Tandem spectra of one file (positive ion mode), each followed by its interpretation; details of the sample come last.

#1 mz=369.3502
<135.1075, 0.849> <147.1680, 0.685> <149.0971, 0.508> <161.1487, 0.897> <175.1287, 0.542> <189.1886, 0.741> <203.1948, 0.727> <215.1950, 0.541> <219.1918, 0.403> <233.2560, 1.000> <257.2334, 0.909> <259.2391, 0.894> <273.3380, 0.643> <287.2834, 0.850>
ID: Ion formula C27H45+; adduct and structure open. This scan alone may not settle the call. Much of the strong signal is not assigned to this ion. It comes off at 28.0 min.

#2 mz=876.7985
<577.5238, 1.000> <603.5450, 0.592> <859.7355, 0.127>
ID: Best ion formula, uncertain: C55H106NO6+. It comes off at 28.1 min.

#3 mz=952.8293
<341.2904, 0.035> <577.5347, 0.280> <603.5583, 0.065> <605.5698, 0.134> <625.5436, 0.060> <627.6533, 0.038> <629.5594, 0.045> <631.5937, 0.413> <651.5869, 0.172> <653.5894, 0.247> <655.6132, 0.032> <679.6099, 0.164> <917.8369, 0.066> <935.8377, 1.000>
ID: Ion formula C61H110NO6+; adduct and structure open. It comes off at 28.1 min.

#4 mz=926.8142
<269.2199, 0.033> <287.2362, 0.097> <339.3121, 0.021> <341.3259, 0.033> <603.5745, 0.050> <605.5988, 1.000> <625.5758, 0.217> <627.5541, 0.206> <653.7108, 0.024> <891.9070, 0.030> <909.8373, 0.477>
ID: Best ion formula, uncertain: C59H108NO6+. It comes off at 28.1 min.

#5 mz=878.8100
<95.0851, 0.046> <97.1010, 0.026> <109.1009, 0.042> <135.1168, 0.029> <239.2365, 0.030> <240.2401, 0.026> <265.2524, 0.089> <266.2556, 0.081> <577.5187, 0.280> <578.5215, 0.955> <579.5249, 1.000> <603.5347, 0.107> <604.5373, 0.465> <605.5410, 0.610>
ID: Best ion formula, uncertain: C55H106NO6+. The selected precursor is its M+2 isotope peak. It comes off at 28.1 min.

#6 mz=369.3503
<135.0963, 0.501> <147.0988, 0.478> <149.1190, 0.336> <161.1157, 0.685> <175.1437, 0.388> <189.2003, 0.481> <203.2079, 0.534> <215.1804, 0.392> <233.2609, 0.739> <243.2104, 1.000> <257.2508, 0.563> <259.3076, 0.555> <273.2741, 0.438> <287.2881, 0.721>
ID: Best ion formula, uncertain: C27H45+. Much of the strong signal is not assigned to this ion. It comes off at 28.1 min.

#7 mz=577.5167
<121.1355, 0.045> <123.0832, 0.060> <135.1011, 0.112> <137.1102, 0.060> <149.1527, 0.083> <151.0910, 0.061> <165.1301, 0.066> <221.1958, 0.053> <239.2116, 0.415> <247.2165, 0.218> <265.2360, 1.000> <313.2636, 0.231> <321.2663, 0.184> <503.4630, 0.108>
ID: Ion formula C37H69O4+; adduct and structure open. This scan alone may not settle the call. It comes off at 28.2 min.

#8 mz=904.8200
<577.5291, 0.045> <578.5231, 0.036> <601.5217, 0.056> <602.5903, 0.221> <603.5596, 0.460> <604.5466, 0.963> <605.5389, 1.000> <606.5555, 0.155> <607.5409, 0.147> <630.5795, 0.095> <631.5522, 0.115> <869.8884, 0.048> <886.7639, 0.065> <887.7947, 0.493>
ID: Best ion formula, uncertain: C57H108NO6+. The selected precursor is its M+2 isotope peak. It comes off at 28.2 min.

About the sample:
Sample origin: Homo sapiens
Instrument: LTQ Velos ETD
Method: LC-MS/MS lipidomics, positive mode
Material: blood plasma
Clinical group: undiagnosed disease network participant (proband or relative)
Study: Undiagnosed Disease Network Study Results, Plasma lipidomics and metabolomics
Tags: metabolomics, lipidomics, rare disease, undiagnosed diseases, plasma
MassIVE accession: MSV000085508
